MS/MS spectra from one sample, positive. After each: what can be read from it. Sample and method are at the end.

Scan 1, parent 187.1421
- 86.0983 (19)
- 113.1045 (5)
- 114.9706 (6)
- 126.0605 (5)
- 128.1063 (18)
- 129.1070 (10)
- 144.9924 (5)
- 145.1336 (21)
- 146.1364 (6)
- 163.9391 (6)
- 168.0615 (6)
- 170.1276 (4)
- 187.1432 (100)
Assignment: By mass alone: 145.1336 C7H17N2O+. No formula scored well. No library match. RT = 34 s

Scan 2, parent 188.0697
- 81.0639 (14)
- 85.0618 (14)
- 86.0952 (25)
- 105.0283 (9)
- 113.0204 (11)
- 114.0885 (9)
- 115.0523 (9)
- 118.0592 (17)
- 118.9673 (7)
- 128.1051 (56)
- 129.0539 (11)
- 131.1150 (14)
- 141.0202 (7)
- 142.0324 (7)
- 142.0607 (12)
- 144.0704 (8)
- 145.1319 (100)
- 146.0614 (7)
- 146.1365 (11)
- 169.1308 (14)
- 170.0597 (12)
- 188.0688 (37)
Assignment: Ion formula C11H10NO2+; adduct and structure open. This scan alone may not settle the call. Much of the strong signal is not assigned to this ion. RT = 47 s

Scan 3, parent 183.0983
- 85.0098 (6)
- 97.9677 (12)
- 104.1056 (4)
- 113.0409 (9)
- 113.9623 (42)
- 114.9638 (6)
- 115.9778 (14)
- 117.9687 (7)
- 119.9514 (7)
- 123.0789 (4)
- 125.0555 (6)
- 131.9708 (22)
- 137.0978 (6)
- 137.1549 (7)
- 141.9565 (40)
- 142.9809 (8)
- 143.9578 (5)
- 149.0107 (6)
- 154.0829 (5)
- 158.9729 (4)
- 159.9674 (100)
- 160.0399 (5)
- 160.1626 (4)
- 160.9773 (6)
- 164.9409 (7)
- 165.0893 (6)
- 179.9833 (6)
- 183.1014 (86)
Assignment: Reads as inorganic or metal-containing ion. RT = 48 s

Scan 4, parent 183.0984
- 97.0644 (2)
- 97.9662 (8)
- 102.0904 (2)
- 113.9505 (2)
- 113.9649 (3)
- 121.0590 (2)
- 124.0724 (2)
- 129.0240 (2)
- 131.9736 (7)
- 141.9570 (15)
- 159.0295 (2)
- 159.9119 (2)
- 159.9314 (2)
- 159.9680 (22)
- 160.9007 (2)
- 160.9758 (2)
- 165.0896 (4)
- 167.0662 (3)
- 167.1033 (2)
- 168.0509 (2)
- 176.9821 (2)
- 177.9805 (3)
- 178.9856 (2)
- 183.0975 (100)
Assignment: Reads as inorganic or metal-containing ion. RT = 49 s

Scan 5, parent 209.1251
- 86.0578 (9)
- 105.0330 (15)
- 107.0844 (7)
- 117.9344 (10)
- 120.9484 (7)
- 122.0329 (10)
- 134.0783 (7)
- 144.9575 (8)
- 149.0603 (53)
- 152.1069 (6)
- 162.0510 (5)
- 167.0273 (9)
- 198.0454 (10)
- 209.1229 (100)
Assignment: No formula scored well. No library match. RT = 49 s

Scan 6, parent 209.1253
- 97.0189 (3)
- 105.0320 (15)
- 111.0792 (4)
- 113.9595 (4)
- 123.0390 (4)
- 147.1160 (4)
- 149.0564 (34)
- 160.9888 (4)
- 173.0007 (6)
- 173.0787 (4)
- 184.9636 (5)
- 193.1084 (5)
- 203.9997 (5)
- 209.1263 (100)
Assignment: Best ion formula, uncertain: C9H18N2NaO2+. Another ion of the same compound would help confirm this. RT = 50 s

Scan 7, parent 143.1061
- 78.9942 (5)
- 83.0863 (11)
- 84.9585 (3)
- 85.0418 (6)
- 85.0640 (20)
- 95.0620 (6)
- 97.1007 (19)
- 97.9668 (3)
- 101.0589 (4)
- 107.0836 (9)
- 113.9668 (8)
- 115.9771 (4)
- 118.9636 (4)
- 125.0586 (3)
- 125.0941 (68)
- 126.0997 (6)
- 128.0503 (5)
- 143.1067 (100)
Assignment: Ion formula C8H15O2+; adduct and structure open. This scan alone may not settle the call. RT = 51 s

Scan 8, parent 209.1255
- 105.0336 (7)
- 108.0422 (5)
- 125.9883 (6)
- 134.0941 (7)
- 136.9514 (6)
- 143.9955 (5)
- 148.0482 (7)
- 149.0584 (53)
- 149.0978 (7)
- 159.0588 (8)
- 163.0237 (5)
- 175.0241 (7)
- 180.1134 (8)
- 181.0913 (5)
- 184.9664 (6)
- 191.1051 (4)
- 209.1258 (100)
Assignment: Best ion formula, uncertain: C9H18N2NaO2+. Another ion of the same compound would help confirm this. RT = 52 s

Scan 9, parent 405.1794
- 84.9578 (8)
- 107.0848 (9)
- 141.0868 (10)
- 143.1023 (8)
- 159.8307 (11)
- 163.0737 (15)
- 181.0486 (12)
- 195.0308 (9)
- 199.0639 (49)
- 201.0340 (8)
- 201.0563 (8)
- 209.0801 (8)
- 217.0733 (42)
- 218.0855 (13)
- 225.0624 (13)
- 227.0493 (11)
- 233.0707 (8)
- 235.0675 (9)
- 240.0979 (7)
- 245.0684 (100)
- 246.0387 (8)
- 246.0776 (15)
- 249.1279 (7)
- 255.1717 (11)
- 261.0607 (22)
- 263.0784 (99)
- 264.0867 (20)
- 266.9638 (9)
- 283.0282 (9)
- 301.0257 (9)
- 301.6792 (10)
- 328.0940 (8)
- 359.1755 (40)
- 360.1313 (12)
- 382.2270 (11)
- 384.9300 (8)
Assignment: Best ion formula, uncertain: C24H25N2O4+. This scan alone may not settle the call. RT = 57 s.
Annotated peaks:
  359.1755 C23H23N2O2+ (CH2O2 lost)
  328.0940 C21H14NO3+ (C3H11NO lost)
  264.0867 C16H12N2O2+•
  246.0776 C16H10N2O+•
  245.0684 C13H11NO4+•
  233.0707 C15H9N2O+
  217.0733 C12H11NO3+•
  209.0801 C11H13O4+
  181.0486 C9H9O4+
  163.0737 C10H11O2+
  107.0848 C8H11+

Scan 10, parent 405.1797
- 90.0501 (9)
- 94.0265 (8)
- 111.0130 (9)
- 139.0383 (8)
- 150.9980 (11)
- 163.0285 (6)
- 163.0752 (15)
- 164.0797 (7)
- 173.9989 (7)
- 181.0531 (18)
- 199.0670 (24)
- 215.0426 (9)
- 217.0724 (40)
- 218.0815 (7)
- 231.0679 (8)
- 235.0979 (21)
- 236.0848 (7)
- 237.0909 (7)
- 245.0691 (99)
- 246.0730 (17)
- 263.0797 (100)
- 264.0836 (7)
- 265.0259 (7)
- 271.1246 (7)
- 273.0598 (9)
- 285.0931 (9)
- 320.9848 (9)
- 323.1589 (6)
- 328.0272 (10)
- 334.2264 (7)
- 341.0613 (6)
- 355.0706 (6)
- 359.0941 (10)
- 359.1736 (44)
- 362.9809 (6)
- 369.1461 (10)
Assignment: Best ion formula, uncertain: C24H25N2O4+. This scan alone may not settle the call. RT = 60 s.
Annotated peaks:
  359.1736 C23H23N2O2+ (CH2O2 lost)
  263.0797 C16H11N2O2+
  245.0691 C16H9N2O+
  237.0909 C16H13O2+
  235.0979 C16H13NO+•
  217.0724 C12H11NO3+•
  163.0752 C10H11O2+
  139.0383 C7H7O3+

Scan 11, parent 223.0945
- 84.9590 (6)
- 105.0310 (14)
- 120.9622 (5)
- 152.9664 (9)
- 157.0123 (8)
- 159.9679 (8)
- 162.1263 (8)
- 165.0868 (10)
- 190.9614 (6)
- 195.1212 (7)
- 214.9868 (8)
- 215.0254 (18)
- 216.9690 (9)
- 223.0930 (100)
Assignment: Best ion formula, uncertain: C10H16NaO4+. This scan alone may not settle the call. RT = 81 s

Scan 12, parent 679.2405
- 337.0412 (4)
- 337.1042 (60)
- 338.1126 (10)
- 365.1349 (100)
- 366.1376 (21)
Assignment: Likely formula C35H34N8O5S ([M+H]+, ion C35H35N8O5S+). This scan alone may not settle the call. RT = 83 s.
Ranked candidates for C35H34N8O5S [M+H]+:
  0.22 [C-]#[N+]C(=Cc1cc2c(s1)-c1ccc(N(C)CCOC(=O)NCc3ccc(COc4nc(N)nc5nc[nH]c45)cc3)cc1C2(C)C)C(=O)OC
  0.08 COC(=O)C(C#N)=Cc1cc2c(s1)-c1ccc(N(C)CCOC(=O)NCc3ccc(COc4nc(N)nc5nc[nH]c45)cc3)cc1C2(C)C
  0.70 not listed

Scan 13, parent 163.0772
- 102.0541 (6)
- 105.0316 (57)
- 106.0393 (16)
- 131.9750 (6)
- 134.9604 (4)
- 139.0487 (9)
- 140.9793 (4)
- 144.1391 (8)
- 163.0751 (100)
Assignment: No formula scored well. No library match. RT = 89 s

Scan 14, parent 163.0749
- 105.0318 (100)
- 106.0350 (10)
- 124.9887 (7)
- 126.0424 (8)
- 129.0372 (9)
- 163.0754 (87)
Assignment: Best ion formula, uncertain: C10H11O2+. Much of the strong signal is not assigned to this ion. RT = 90 s

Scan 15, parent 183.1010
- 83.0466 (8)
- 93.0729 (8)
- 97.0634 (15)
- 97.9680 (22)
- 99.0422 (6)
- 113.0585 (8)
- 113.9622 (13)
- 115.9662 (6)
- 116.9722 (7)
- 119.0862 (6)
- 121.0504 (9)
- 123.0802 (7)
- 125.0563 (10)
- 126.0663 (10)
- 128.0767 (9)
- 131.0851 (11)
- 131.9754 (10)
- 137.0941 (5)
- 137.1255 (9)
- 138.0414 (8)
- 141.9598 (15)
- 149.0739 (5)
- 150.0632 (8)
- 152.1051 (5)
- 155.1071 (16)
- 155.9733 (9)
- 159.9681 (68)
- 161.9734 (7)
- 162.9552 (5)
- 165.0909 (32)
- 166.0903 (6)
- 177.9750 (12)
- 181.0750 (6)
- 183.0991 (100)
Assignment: Precursor loses H2O to 165.0909, C2H4O2 to 123.0802. By mass alone: 165.0909 C10H13O2+, 131.0851 C10H11+, 123.0802 C8H11O+. No formula scored well. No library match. RT = 93 s

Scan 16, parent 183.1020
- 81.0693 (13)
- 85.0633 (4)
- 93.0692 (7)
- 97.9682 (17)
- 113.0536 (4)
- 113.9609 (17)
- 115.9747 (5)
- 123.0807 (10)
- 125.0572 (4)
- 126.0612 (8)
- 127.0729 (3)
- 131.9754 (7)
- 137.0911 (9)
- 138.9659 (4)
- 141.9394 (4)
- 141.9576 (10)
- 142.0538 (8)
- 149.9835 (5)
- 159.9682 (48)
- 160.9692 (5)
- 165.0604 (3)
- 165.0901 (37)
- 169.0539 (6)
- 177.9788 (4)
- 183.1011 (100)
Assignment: Best ion formula, uncertain: C10H15O3+. RT = 94 s

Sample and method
Source: Homo sapiens
MS platform: maXis
Preparation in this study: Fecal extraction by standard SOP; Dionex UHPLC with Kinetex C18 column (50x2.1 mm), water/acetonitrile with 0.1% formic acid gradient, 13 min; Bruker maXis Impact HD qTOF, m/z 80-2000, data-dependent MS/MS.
Sample metadata: material: feces
Study: Danone fermentation study
